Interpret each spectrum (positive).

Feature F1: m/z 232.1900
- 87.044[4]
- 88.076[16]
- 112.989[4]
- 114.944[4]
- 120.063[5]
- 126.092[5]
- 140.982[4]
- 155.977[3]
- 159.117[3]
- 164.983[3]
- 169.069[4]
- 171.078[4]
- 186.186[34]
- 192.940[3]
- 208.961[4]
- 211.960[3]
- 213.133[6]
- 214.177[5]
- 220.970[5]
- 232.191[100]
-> Likely formula C12H25NO3 ([M+H]+, ion C12H26NO3+). RT 3.3 min.
Chance of each structure for C12H25NO3 [M+H]+: 2-(2-hydroxyethylamino)decanoic acid, CCCCCCCCC(NCCO)C(=O)O, p=5%; 2-(6-hydroxyhexylamino)-4-methylpentanoic acid, CC(C)CC(NCCCCCCO)C(=O)O, p=5%; something else, p=90%
Annotated peaks: 232.191 precursor; 186.186 C11H24NO+ loss of CH2O2; 126.092 C7H12NO+ loss of C5H14O2; 88.076 C4H10NO+ loss of C8H16O2; 87.044 C4H7O2+ loss of C8H19NO

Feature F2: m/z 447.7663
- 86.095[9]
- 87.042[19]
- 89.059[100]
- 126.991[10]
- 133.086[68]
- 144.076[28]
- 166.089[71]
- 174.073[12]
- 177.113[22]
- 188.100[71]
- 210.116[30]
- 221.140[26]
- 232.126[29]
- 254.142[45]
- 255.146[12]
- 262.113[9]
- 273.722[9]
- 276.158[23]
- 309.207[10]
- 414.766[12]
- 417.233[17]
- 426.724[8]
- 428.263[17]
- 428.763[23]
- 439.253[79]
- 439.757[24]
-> Low-mass fragments fit 144.076 C5H10N3O2+, 133.086 C6H13O3+, 89.059 C4H9O2+. Commonly read as 133.086 (polyethylene glycol unit), 89.059 (polyethylene glycol unit), though other structures fit. No formula scored well. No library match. RT 3.3 min.

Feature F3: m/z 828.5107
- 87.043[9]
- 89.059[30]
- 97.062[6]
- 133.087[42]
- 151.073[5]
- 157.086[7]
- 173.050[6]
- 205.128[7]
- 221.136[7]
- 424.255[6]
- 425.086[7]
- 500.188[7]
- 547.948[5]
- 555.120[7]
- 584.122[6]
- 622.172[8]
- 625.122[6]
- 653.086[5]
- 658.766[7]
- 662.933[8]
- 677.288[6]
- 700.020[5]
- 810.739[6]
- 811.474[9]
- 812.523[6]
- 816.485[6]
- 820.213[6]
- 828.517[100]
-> Ion formula probably C36H78NO19+. A better scan would help confirm this. RT 3.3 min.

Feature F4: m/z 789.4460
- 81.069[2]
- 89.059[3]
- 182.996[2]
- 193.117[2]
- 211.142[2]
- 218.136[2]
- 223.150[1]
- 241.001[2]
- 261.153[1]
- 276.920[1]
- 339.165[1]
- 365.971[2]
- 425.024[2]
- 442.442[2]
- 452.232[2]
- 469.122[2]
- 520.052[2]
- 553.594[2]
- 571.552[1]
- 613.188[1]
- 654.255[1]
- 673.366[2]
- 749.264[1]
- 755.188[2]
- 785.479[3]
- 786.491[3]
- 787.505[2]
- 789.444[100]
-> Ion formula probably C34H70NaO18+. Another ion of the same compound would help confirm this. RT 3.2 min.

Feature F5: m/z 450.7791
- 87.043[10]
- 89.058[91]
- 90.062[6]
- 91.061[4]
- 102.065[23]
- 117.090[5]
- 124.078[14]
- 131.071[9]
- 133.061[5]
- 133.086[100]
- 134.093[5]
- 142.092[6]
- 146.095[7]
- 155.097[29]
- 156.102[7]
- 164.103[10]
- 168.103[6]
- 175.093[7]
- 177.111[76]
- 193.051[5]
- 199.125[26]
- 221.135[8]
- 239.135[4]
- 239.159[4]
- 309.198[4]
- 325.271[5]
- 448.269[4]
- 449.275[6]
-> Low-mass fragments fit 131.071 C6H11O3+, 102.065 C3H8N3O+, 87.043 C4H7O2+. No formula scored well. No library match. RT 3.4 min.

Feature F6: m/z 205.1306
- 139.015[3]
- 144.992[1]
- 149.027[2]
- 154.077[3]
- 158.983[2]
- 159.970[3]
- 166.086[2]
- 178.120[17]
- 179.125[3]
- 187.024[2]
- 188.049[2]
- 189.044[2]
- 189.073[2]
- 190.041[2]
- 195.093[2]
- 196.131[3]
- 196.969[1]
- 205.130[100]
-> The ion is C10H18N2NaO+. A better scan would help confirm this. RT 3.3 min.

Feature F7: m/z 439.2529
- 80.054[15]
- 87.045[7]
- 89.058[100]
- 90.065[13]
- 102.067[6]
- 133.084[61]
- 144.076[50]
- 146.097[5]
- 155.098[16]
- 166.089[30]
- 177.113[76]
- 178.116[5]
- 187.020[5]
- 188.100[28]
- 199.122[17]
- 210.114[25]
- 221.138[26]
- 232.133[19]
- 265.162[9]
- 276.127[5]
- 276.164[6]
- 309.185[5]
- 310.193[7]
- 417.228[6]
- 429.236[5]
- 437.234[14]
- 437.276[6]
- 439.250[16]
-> Low-mass fragments fit 144.076 C5H10N3O2+, 87.045 C4H7O2+. No formula scored well. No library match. RT 3.3 min.

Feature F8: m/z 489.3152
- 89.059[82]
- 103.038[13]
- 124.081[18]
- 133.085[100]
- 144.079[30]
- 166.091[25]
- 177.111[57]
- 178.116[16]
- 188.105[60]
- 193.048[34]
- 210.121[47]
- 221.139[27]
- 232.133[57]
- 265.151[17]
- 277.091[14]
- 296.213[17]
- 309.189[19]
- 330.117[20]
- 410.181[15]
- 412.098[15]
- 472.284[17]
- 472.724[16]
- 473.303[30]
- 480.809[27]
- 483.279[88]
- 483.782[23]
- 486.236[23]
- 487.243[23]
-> Low-mass fragments fit 89.059 C4H9O2+. Commonly read as 89.059 (polyethylene glycol unit), though other structures fit. No formula scored well. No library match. RT 3.4 min.

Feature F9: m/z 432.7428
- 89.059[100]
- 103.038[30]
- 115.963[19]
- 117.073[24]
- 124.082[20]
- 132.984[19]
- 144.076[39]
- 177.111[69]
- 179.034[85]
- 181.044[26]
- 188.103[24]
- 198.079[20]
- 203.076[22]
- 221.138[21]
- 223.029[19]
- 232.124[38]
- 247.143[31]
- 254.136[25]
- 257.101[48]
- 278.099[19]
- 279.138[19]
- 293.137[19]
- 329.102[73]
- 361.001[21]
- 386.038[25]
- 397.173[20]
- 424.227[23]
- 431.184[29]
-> Low-mass fragments fit 144.076 C5H10N3O2+, 103.038 C4H7O3+, 89.059 C4H9O2+. Commonly read as 89.059 (polyethylene glycol unit), though other structures fit. No formula scored well. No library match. RT 3.3 min.

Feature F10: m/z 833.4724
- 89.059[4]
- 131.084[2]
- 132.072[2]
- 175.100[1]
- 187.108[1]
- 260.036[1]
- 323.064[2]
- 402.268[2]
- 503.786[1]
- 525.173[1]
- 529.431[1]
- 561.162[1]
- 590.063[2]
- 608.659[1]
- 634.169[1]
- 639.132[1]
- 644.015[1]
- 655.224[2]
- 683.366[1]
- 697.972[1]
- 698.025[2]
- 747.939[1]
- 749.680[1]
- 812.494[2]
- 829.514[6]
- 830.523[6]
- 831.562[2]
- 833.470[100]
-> Ion formula probably C36H74NaO19+. Another ion of the same compound would help confirm this. RT 3.3 min.

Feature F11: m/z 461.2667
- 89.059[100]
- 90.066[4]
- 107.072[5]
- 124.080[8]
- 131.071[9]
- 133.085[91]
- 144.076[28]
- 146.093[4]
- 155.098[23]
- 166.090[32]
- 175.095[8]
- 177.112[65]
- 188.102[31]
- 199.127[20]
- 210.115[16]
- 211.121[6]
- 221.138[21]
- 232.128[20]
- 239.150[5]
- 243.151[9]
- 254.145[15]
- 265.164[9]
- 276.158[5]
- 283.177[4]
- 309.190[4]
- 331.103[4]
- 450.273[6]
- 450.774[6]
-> Low-mass fragments fit 131.071 C6H11O3+, 89.059 C4H9O2+. Commonly read as 89.059 (polyethylene glycol unit), though other structures fit. No formula scored well. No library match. RT 3.4 min.

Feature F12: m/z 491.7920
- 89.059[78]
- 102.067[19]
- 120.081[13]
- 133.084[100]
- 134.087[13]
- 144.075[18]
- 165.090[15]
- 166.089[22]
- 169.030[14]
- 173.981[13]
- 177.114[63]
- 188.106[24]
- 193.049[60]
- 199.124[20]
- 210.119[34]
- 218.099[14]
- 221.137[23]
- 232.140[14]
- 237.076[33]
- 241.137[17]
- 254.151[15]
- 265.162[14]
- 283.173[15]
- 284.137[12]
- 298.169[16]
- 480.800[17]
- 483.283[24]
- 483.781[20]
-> Low-mass fragments fit 144.075 C5H10N3O2+, 120.081 C8H10N+, 89.059 C4H9O2+. Commonly read as 89.059 (polyethylene glycol unit), though other structures fit. No formula scored well. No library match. RT 3.4 min.

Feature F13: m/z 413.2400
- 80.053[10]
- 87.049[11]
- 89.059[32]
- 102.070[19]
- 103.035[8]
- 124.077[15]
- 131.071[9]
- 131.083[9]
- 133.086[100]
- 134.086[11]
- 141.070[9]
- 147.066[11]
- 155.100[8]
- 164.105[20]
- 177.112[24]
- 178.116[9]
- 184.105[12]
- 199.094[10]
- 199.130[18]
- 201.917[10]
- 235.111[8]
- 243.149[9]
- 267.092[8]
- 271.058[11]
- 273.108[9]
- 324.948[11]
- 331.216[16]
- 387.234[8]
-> Low-mass fragments fit 141.070 C11H9+, 133.086 C6H13O3+, 131.071 C6H11O3+, 89.059 C4H9O2+. Commonly read as 133.086 (polyethylene glycol unit), 89.059 (polyethylene glycol unit), though other structures fit. No formula scored well. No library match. RT 3.3 min.

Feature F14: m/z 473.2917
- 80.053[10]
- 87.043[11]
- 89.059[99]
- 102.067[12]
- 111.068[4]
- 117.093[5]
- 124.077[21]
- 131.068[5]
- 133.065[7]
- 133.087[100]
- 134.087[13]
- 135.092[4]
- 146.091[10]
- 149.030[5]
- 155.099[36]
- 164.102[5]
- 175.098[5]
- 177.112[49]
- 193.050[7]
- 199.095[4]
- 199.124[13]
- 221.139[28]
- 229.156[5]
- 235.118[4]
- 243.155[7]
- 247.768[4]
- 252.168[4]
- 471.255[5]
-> Low-mass fragments fit 146.091 C5H12N3O2+, 89.059 C4H9O2+, 87.043 C4H7O2+. Commonly read as 89.059 (polyethylene glycol unit), though other structures fit. No formula scored well. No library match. RT 3.4 min.

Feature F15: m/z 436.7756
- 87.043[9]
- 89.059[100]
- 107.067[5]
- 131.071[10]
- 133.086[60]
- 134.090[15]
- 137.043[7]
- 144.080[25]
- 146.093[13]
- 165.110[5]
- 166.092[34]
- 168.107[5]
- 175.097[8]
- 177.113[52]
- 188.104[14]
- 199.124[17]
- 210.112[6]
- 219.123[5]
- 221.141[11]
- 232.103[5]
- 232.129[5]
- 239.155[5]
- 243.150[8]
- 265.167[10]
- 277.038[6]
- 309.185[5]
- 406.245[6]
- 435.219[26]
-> Low-mass fragments fit 133.086 C6H13O3+, 131.071 C6H11O3+, 89.059 C4H9O2+, 87.043 C4H7O2+. Commonly read as 133.086 (polyethylene glycol unit), 89.059 (polyethylene glycol unit), though other structures fit. No formula scored well. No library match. RT 3.3 min.

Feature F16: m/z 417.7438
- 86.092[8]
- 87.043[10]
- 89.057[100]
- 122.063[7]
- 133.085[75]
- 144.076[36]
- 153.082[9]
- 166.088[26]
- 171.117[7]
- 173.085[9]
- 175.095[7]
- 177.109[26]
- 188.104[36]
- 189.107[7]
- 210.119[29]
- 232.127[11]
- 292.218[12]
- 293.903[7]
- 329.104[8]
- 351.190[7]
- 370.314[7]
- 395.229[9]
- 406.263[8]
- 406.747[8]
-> Low-mass fragments fit 171.117 C13H15+, 144.076 C5H10N3O2+, 87.043 C4H7O2+. No formula scored well. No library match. RT 3.3 min.

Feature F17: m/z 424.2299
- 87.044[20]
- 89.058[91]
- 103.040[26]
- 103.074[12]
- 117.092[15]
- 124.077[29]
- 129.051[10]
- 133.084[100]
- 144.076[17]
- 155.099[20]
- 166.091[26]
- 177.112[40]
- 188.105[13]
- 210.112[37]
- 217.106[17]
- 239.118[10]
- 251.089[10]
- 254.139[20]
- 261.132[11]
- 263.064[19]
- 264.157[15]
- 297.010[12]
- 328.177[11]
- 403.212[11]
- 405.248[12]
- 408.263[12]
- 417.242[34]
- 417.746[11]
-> Low-mass fragments fit 103.040 C4H7O3+, 87.044 C4H7O2+. No formula scored well. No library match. RT 3.3 min.

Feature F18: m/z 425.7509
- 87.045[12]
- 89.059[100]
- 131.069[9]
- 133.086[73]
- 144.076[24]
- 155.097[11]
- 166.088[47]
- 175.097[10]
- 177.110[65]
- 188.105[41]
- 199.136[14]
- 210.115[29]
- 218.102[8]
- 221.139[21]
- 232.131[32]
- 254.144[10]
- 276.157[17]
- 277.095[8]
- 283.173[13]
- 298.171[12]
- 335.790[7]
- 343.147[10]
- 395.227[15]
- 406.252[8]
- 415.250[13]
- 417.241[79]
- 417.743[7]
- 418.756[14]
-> Low-mass fragments fit 144.076 C5H10N3O2+, 133.086 C6H13O3+, 89.059 C4H9O2+, 87.045 C4H7O2+. Commonly read as 133.086 (polyethylene glycol unit), 89.059 (polyethylene glycol unit), though other structures fit. No formula scored well. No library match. RT 3.3 min.

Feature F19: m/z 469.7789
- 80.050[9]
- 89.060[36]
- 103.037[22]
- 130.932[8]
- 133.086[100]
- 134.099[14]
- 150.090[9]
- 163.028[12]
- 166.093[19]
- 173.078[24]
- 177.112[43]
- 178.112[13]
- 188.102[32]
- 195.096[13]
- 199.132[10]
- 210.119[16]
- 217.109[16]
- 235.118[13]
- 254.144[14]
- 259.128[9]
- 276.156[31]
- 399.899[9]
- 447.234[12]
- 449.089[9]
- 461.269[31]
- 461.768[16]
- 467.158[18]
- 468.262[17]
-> Low-mass fragments fit 89.060 C4H9O2+, 80.050 C5H6N+. Commonly read as 89.060 (polyethylene glycol unit), though other structures fit. No formula scored well. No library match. RT 3.4 min.

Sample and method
Source: Homo sapiens
MS platform: maXis
Study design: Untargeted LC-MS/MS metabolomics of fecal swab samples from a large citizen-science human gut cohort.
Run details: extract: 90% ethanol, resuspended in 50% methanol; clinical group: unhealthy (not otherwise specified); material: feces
Title: AmericanGut3K dataset
